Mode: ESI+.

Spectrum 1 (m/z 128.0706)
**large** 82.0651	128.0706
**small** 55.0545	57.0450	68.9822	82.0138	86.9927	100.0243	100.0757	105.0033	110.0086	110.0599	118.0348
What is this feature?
Likely formula C6H9NO2 ([M+H]+, ion C6H10NO2+). tR 0.9 min.
Ranked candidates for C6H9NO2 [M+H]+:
2,3,4,5-tetrahydropyridine-2-carboxylic acid, O=C(O)C1CCCC=N1 0.15
none of these 0.85
Peak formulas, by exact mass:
128.0706 C6H10NO2+ precursor
110.0599 C6H8NO+
100.0757 C5H10NO+
82.0651 C5H8N+
55.0545 C4H7+

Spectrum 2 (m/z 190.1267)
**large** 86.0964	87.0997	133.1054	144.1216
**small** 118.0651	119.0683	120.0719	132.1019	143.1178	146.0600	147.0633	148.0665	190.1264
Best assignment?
Ion formula C8H17N2O3+; adduct and structure open. What was isolated is the M+1 isotope of that ion. tR 0.9 min.

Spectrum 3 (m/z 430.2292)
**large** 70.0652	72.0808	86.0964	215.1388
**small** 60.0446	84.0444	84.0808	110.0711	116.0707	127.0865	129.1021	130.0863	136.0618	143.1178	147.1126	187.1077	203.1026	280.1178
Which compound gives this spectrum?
Tentative composition C18H32N5O7+. tR 1.0 min.
Peak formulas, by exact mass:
280.1178 C14H18NO5+
215.1388 C10H19N2O3+
203.1026 C8H15N2O4+
187.1077 C8H15N2O3+
147.1126 C6H15N2O2+
143.1178 C7H15N2O+
136.0618 C5H6N5+
130.0863 C6H12NO2+
129.1021 C6H13N2O+
127.0865 C6H11N2O+
116.0707 C5H10NO2+
110.0711 C5H8N3+
86.0964 C5H12N+
84.0808 C5H10N+
84.0444 C4H6NO+
72.0808 C4H10N+
70.0652 C4H8N+
60.0446 C2H6NO+

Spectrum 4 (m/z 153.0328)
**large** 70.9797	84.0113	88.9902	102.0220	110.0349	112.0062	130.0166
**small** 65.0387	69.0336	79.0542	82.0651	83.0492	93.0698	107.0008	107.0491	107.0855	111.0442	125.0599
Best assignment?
Reads as magnesium adduct ion (MgC5H9N2S+). tR 1.2 min.

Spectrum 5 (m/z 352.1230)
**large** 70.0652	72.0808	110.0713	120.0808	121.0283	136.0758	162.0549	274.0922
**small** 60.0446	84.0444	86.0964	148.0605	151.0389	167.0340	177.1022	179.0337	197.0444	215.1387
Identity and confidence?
Tentative composition C13H22NO10+. tR 1.3 min.
Ranked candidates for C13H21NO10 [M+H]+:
N-Acetyl-9-O-acetylneuraminic acid, CC(=O)NC1C(O)CC(O)(C(=O)O)OC1C(O)C(O)COC(C)=O 0.18
7-O-Acetyl-N-acetylneuraminic acid, CC(=O)NC1C(O)CC(O)(C(=O)O)OC1C(OC(C)=O)C(O)CO 0.08
CC(=O)NC1C(OC(C)=O)CC(O)(C(=O)O)OC1C(O)C(O)CO 0.07
CC(=O)NC1C(O)CC(OC(C)=O)(C(=O)O)OC1C(O)C(O)CO 0.04
none of these 0.63
Peak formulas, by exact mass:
274.0922 C11H16NO7+
179.0337 C9H7O4+
167.0340 C8H7O4+
162.0549 C9H8NO2+
151.0389 C8H7O3+
148.0605 C5H10NO4+
136.0758 C8H10NO+
121.0283 C7H5O2+
120.0808 C8H10N+
86.0964 C5H12N+
84.0444 C4H6NO+
72.0808 C4H10N+
70.0652 C4H8N+
60.0446 C2H6NO+

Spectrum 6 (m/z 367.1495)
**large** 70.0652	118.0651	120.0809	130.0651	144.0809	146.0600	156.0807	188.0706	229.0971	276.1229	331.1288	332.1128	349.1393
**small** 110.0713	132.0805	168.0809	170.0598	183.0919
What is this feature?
Tentatively 1-beta-D-Glucopyranosyl-L-tryptophan, NC(Cc1cn(C2OC(CO)C(O)C(O)C2O)c2ccccc12)C(=O)O (C17H22N2O7, [M+H]+). Class: Nucleoside and nucleotide analogues. tR 1.3 min.
Ranked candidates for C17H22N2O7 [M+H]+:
1-beta-D-Glucopyranosyl-L-tryptophan, NC(Cc1cn(C2OC(CO)C(O)C(O)C2O)c2ccccc12)C(=O)O 0.67
Tryptophan 2-C-mannoside, NC(Cc1c(C2OC(CO)C(O)C(O)C2O)[nH]c2ccccc12)C(=O)O 0.09
none of these 0.24
Peak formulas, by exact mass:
349.1393 C17H21N2O6+
332.1128 C17H18NO6+
331.1288 C17H19N2O5+
276.1229 C15H18NO4+
229.0971 C13H13N2O2+
188.0706 C11H10NO2+
183.0919 C12H11N2+
170.0598 C11H8NO+
168.0809 C12H10N+
156.0807 C11H10N+
146.0600 C9H8NO+
144.0809 C10H10N+
132.0805 C9H10N+
130.0651 C9H8N+
120.0809 C8H10N+
118.0651 C8H8N+
70.0652 C4H8N+

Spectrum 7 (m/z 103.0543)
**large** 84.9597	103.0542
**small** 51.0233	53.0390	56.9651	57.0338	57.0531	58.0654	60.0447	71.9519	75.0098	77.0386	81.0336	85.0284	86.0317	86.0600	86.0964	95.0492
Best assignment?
Small ions: 77.0386 C6H5+, 51.0233 C4H3+. Formula: undetermined. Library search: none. tR 1.5 min.

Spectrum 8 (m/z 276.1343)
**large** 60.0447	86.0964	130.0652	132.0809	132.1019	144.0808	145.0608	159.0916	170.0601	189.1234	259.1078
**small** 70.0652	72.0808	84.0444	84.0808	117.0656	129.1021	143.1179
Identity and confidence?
Likely tryptophylalanine, CC(NC(=O)C(N)Cc1c[nH]c2ccccc12)C(=O)O or a close isomer (C14H17N3O3, [M+H]+). Class: Carboxylic acids and derivatives. tR 1.5 min.
Ranked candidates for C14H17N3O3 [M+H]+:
tryptophylalanine, CC(NC(=O)C(N)Cc1c[nH]c2ccccc12)C(=O)O 0.71
Alanyl-tryptophan, CC(N)C(=O)NC(Cc1c[nH]c2ccccc12)C(=O)O 0.05
none of these 0.24
Peak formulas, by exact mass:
259.1078 C14H15N2O3+
170.0601 C11H8NO+
159.0916 C10H11N2+
145.0608 C5H9N2O3+
144.0808 C10H10N+
132.1019 C6H14NO2+
132.0809 C9H10N+
130.0652 C9H8N+
129.1021 C6H13N2O+
117.0656 C4H9N2O2+
86.0964 C5H12N+
84.0808 C5H10N+
84.0444 C4H6NO+
72.0808 C4H10N+
70.0652 C4H8N+
60.0447 C2H6NO+

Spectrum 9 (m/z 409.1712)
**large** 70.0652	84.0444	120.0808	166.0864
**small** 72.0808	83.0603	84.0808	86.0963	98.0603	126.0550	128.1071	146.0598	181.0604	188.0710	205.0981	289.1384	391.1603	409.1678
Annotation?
[M+H]+ of C18H24N4O7; a weak lead is Gln-Asp-Phe, NC(=O)CCC(N)C(=O)NC(CC(=O)O)C(=O)NC(Cc1ccccc1)C(=O)O or something close to it. Class: Polypeptides. tR 1.6 min.
Ranked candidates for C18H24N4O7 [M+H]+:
Gln-Asp-Phe, NC(=O)CCC(N)C(=O)NC(CC(=O)O)C(=O)NC(Cc1ccccc1)C(=O)O 0.66
none of these 0.34
Peak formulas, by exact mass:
409.1678 C18H25N4O7+ precursor
391.1603 C18H23N4O6+
205.0981 C11H13N2O2+
188.0710 C11H10NO2+
181.0604 C8H9N2O3+
166.0864 C9H12NO2+
146.0598 C9H8NO+
128.1071 C7H14NO+
126.0550 C6H8NO2+
120.0808 C8H10N+
98.0603 C5H8NO+
86.0963 C5H12N+
84.0808 C5H10N+
84.0444 C4H6NO+
83.0603 C4H7N2+
72.0808 C4H10N+
70.0652 C4H8N+

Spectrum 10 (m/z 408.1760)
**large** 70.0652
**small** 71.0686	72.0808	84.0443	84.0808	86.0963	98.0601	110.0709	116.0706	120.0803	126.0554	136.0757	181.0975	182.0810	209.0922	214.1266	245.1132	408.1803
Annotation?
[M+H]+ of C19H25N3O7; a weak lead is Glu-Pro-Tyr, NC(CCC(=O)O)C(=O)N1CCCC1C(=O)NC(Cc1ccc(O)cc1)C(=O)O or something close to it. tR 1.7 min.
Ranked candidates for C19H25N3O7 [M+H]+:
Glu-Pro-Tyr, NC(CCC(=O)O)C(=O)N1CCCC1C(=O)NC(Cc1ccc(O)cc1)C(=O)O 0.63
none of these 0.37
Peak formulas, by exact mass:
408.1803 C19H26N3O7+ precursor
245.1132 C10H17N2O5+
209.0922 C10H13N2O3+
182.0810 C9H12NO3+
181.0975 C9H13N2O2+
136.0757 C8H10NO+
126.0554 C6H8NO2+
120.0803 C8H10N+
116.0706 C5H10NO2+
110.0709 C5H8N3+
98.0601 C5H8NO+
86.0963 C5H12N+
84.0808 C5H10N+
84.0443 C4H6NO+
72.0808 C4H10N+
70.0652 C4H8N+

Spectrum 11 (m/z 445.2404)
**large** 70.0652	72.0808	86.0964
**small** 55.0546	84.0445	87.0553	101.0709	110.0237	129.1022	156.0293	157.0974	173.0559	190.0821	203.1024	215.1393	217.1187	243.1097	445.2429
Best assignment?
Likely formula C18H32N6O7 ([M+H]+, ion C18H33N6O7+). tR 1.7 min.
Peak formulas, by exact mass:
445.2429 C18H33N6O7+ precursor
215.1393 C10H19N2O3+
203.1024 C8H15N2O4+
190.0821 C6H12N3O4+
173.0559 C6H9N2O4+
157.0974 C7H13N2O2+
156.0293 C6H6NO4+
129.1022 C6H13N2O+
110.0237 C5H4NO2+
101.0709 C4H9N2O+
87.0553 C3H7N2O+
86.0964 C5H12N+
84.0445 C4H6NO+
72.0808 C4H10N+
70.0652 C4H8N+
55.0546 C4H7+

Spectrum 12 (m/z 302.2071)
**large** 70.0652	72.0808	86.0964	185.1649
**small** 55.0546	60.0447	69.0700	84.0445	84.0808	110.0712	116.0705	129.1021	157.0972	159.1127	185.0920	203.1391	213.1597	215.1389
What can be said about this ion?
[M+H]+ of C14H27N3O4; a weak lead is Ile-Val-Ala, CCC(C)C(N)C(=O)NC(C(=O)NC(C)C(=O)O)C(C)C or something close to it. tR 1.8 min.
Ranked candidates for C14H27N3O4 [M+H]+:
Ile-Val-Ala, CCC(C)C(N)C(=O)NC(C(=O)NC(C)C(=O)O)C(C)C 0.24
Val-Ile-Ala, CCC(C)C(NC(=O)C(N)C(C)C)C(=O)NC(C)C(=O)O 0.04
Leu-Val-Ala, CC(C)CC(N)C(=O)NC(C(=O)NC(C)C(=O)O)C(C)C 0.03
none of these 0.69
Peak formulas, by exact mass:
215.1389 C10H19N2O3+
213.1597 C11H21N2O2+
203.1391 C9H19N2O3+
185.1649 C10H21N2O+
185.0920 C8H13N2O3+
159.1127 C7H15N2O2+
157.0972 C7H13N2O2+
116.0705 C5H10NO2+
110.0712 C5H8N3+
86.0964 C5H12N+
84.0808 C5H10N+
72.0808 C4H10N+
70.0652 C4H8N+
69.0700 C5H9+
60.0447 C2H6NO+
55.0546 C4H7+

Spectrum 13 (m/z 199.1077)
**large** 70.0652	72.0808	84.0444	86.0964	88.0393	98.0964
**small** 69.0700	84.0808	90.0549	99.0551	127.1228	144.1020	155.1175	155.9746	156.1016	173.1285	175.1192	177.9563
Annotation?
Tentative composition C9H15N2O3+. tR 1.8 min.
Peak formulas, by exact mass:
156.1016 C8H14NO2+
155.1175 C8H15N2O+
144.1020 C7H14NO2+
127.1228 C7H15N2+
99.0551 C4H7N2O+
98.0964 C6H12N+
90.0549 C3H8NO2+
88.0393 C3H6NO2+
86.0964 C5H12N+
84.0808 C5H10N+
84.0444 C4H6NO+
72.0808 C4H10N+
70.0652 C4H8N+
69.0700 C5H9+

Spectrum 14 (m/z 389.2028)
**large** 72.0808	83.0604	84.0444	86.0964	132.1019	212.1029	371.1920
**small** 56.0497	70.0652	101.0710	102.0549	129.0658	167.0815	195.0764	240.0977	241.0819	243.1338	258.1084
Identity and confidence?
[M+H]+ of C16H28N4O7; a weak lead is Gln-Glu-Leu, CC(C)CC(NC(=O)C(CCC(=O)O)NC(=O)C(N)CCC(N)=O)C(=O)O or something close to it. Class: Carboxylic acids and derivatives. tR 1.9 min.
Ranked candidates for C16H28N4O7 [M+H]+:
Gln-Glu-Leu, CC(C)CC(NC(=O)C(CCC(=O)O)NC(=O)C(N)CCC(N)=O)C(=O)O 0.34
Gln-Glu-Ile, CCC(C)C(NC(=O)C(CCC(=O)O)NC(=O)C(N)CCC(N)=O)C(=O)O 0.09
Glu-Gln-Leu, CC(C)CC(NC(=O)C(CCC(N)=O)NC(=O)C(N)CCC(=O)O)C(=O)O 0.08
none of these 0.49
Peak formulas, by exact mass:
371.1920 C16H27N4O6+
258.1084 C10H16N3O5+
243.1338 C11H19N2O4+
241.0819 C10H13N2O5+
240.0977 C10H14N3O4+
212.1029 C9H14N3O3+
195.0764 C9H11N2O3+
167.0815 C8H11N2O2+
132.1019 C6H14NO2+
129.0658 C5H9N2O2+
102.0549 C4H8NO2+
101.0710 C4H9N2O+
86.0964 C5H12N+
84.0444 C4H6NO+
83.0604 C4H7N2+
72.0808 C4H10N+
70.0652 C4H8N+
56.0497 C3H6N+

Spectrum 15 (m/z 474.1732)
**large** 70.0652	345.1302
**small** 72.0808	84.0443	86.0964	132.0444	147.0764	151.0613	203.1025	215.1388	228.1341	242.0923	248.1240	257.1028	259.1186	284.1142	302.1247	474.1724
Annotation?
Likely formula C20H23N7O7 ([M+H]+, ion C20H24N7O7+). tR 2.0 min.
Ranked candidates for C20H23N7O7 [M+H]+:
Folinic acid, Nc1nc(=O)c2c([nH]1)NCC(CNc1ccc(C(=O)NC(CCC(=O)O)C(=O)O)cc1)N2C=O 0.31
CN1C(=O)c2nc(N)nc(=O)n2CC1CNc1ccc(C(=O)NC(CCC(=O)O)C(=O)O)cc1 0.17
Nc1nc(O)c2c(n1)NC(CNc1ccc(C(=O)NC(CCC(=O)O)C(=O)O)cc1)CN2C=O 0.07
10-Formyltetrahydrofolate, Nc1nc2c(c(=O)[nH]1)NC(CN(C=O)c1ccc(C(=O)NC(CCC(=O)O)C(=O)O)cc1)CN2 0.04
CN(c1ccc(C(=O)NC(CCC(=O)O)C(=O)O)cc1)C1CNc2nc(N)[nH]c(=O)c2N1C=O 0.04
none of these 0.37
Peak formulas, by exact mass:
474.1724 C20H24N7O7+ precursor
345.1302 C15H17N6O4+
302.1247 C14H16N5O3+
284.1142 C14H14N5O2+
259.1186 C13H15N4O2+
248.1240 C9H18N3O5+
242.0923 C13H12N3O2+
228.1341 C10H18N3O3+
215.1388 C10H19N2O3+
203.1025 C8H15N2O4+
151.0613 C6H7N4O+
147.0764 C5H11N2O3+
132.0444 C8H6NO+
86.0964 C5H12N+
84.0443 C4H6NO+
72.0808 C4H10N+
70.0652 C4H8N+

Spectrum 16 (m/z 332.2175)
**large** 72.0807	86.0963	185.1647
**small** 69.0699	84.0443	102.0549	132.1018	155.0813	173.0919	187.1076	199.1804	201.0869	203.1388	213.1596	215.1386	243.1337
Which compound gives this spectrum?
Likely formula C15H29N3O5 ([M+H]+, ion C15H30N3O5+). Class: Polypeptides. tR 2.0 min.
Ranked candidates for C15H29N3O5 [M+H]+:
Ile-Ile-Ser, CCC(C)C(N)C(=O)NC(C(=O)NC(CO)C(=O)O)C(C)CC 0.09
Ile-Leu-Ser, CCC(C)C(N)C(=O)NC(CC(C)C)C(=O)NC(CO)C(=O)O 0.08
Leu-Ile-Ser, CCC(C)C(NC(=O)C(N)CC(C)C)C(=O)NC(CO)C(=O)O 0.07
Leu-Leu-Ser, CC(C)CC(N)C(=O)NC(CC(C)C)C(=O)NC(CO)C(=O)O 0.05
none of these 0.71
Peak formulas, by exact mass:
243.1337 C11H19N2O4+
213.1596 C11H21N2O2+
203.1388 C9H19N2O3+
201.0869 C8H13N2O4+
185.1647 C10H21N2O+
173.0919 C7H13N2O3+
132.1018 C6H14NO2+
102.0549 C4H8NO2+
86.0963 C5H12N+
84.0443 C4H6NO+
72.0807 C4H10N+
69.0699 C5H9+

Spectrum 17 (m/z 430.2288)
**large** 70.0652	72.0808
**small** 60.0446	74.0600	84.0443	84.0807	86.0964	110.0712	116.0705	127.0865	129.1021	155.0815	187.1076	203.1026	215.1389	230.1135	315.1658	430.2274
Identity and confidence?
Tentative composition C18H32N5O7+. tR 2.0 min.
Peak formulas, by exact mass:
430.2274 C18H32N5O7+ precursor
315.1658 C13H23N4O5+
230.1135 C9H16N3O4+
215.1389 C10H19N2O3+
203.1026 C8H15N2O4+
187.1076 C8H15N2O3+
155.0815 C7H11N2O2+
129.1021 C6H13N2O+
127.0865 C6H11N2O+
116.0705 C5H10NO2+
110.0712 C5H8N3+
86.0964 C5H12N+
84.0807 C5H10N+
84.0443 C4H6NO+
74.0600 C3H8NO+
72.0808 C4H10N+
70.0652 C4H8N+
60.0446 C2H6NO+

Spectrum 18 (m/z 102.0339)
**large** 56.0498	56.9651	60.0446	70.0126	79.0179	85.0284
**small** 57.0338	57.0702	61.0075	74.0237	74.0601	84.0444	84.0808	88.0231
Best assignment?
Formula: undetermined. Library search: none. tR 2.1 min.

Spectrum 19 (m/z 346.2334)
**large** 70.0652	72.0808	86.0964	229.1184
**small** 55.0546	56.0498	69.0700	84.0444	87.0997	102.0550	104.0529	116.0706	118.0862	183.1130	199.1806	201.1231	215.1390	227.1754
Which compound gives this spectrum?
[M+H]+ of C16H31N3O5; a weak lead is Leu-Thr-Ile, CCC(C)C(NC(=O)C(NC(=O)C(N)CC(C)C)C(C)O)C(=O)O or something close to it. Class: Polypeptides. tR 2.2 min.
Peak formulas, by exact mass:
229.1184 C10H17N2O4+
227.1754 C12H23N2O2+
215.1390 C10H19N2O3+
201.1231 C9H17N2O3+
199.1806 C11H23N2O+
183.1130 C9H15N2O2+
118.0862 C5H12NO2+
116.0706 C5H10NO2+
102.0550 C4H8NO2+
86.0964 C5H12N+
84.0444 C4H6NO+
72.0808 C4H10N+
70.0652 C4H8N+
69.0700 C5H9+
56.0498 C3H6N+
55.0546 C4H7+

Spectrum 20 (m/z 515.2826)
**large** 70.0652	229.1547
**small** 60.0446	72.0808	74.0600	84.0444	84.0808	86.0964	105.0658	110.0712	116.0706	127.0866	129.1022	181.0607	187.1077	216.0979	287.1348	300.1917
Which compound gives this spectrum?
Tentative composition C22H39N6O8+. tR 2.2 min.
Peak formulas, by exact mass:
300.1917 C14H26N3O4+
287.1348 C11H19N4O5+
229.1547 C11H21N2O3+
216.0979 C8H14N3O4+
187.1077 C8H15N2O3+
129.1022 C6H13N2O+
116.0706 C5H10NO2+
110.0712 C5H8N3+
105.0658 C3H9N2O2+
86.0964 C5H12N+
84.0808 C5H10N+
84.0444 C4H6NO+
72.0808 C4H10N+
70.0652 C4H8N+
60.0446 C2H6NO+

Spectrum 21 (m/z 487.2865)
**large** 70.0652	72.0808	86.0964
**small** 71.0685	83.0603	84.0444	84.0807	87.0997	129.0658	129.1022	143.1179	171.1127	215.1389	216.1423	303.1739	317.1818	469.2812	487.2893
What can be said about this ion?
Small ions: 171.1127 C8H15N2O2+, 143.1179 C7H15N2O+, 129.1022 C6H13N2O+, 129.0658 C5H9N2O2+, 86.0964 C5H12N+, 84.0807 C5H10N+, 84.0444 C4H6NO+, 83.0603 C4H7N2+, 72.0808 C4H10N+, 70.0652 C4H8N+. Formula: undetermined. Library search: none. tR 2.2 min.

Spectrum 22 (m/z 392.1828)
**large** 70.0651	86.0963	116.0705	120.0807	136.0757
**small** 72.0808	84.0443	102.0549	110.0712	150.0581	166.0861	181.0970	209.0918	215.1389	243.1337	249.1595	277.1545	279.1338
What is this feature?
Likely formula C16H29N3O6S ([M+H]+, ion C16H30N3O6S+). tR 2.2 min.
Ranked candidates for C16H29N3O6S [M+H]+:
Ile-Glu-Met, CCC(C)C(N)C(=O)NC(CCC(=O)O)C(=O)NC(CCSC)C(=O)O 0.47
none of these 0.53
Peak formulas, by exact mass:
279.1338 C14H19N2O4+
277.1545 C15H21N2O3+
249.1595 C14H21N2O2+
243.1337 C11H19N2O4+
215.1389 C10H19N2O3+
209.0918 C10H13N2O3+
181.0970 C9H13N2O2+
166.0861 C9H12NO2+
150.0581 C5H12NO2S+
136.0757 C8H10NO+
120.0807 C8H10N+
116.0705 C5H10NO2+
110.0712 C5H8N3+
102.0549 C4H8NO2+
86.0963 C5H12N+
84.0443 C4H6NO+
72.0808 C4H10N+
70.0651 C4H8N+

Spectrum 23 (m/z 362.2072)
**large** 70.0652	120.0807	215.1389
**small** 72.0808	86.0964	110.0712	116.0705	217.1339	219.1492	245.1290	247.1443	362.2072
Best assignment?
Likely formula C19H27N3O4 ([M+H]+, ion C19H28N3O4+). tR 2.3 min.
Ranked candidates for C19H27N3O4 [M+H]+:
Pro-Phe-Val, CC(C)C(NC(=O)C(Cc1ccccc1)NC(=O)C1CCCN1)C(=O)O 0.09
Phe-Pro-Val, CC(C)C(NC(=O)C1CCCN1C(=O)C(N)Cc1ccccc1)C(=O)O 0.03
none of these 0.88
Peak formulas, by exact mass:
362.2072 C19H28N3O4+ precursor
245.1290 C14H17N2O2+
219.1492 C13H19N2O+
217.1339 C13H17N2O+
215.1389 C10H19N2O3+
120.0807 C8H10N+
116.0705 C5H10NO2+
110.0712 C5H8N3+
86.0964 C5H12N+
72.0808 C4H10N+
70.0652 C4H8N+

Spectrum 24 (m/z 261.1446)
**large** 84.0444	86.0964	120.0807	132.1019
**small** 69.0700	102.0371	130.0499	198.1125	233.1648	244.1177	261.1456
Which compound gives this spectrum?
[M+H]+ of C11H20N2O5; a weak lead is gamma-Glutamylleucine, CC(C)CC(NC(=O)CCC(N)C(=O)O)C(=O)O or something close to it. Class: Carboxylic acids and derivatives. tR 2.3 min.
Ranked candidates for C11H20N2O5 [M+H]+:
gamma-Glutamylleucine, CC(C)CC(NC(=O)CCC(N)C(=O)O)C(=O)O 0.56
gamma-Glu-Ile, CCC(C)C(NC(=O)CCC(N)C(=O)O)C(=O)O 0.15
2-[[(4S)-4-amino-4-carboxybutanoyl]amino]hexanoic acid, CCCCC(NC(=O)CCC(N)C(=O)O)C(=O)O 0.08
none of these 0.21
Peak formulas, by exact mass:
261.1456 C11H21N2O5+ precursor
244.1177 C11H18NO5+
198.1125 C10H16NO3+
132.1019 C6H14NO2+
130.0499 C5H8NO3+
120.0807 C8H10N+
86.0964 C5H12N+
84.0444 C4H6NO+
69.0700 C5H9+

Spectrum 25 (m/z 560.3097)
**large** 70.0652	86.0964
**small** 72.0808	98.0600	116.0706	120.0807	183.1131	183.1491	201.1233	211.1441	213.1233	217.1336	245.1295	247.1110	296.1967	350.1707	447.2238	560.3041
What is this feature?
Small ions: 120.0807 C8H10N+, 116.0706 C5H10NO2+, 98.0600 C5H8NO+, 86.0964 C5H12N+, 72.0808 C4H10N+, 70.0652 C4H8N+. Formula: undetermined. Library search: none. tR 2.4 min.

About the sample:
Organism or sample type: Mus musculus
Instrument: Q Exactive
Preparation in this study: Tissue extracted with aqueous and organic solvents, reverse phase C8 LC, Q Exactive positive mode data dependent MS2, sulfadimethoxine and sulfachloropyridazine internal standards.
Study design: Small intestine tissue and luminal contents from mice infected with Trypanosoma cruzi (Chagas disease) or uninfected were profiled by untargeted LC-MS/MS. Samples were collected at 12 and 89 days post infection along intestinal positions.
Time: 89 days post infection
Material: small intestine contents
Method: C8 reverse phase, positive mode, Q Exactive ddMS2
Treatment: Trypanosoma cruzi infection
Title: Mice GIMap Small-Intestine Positive
Accession: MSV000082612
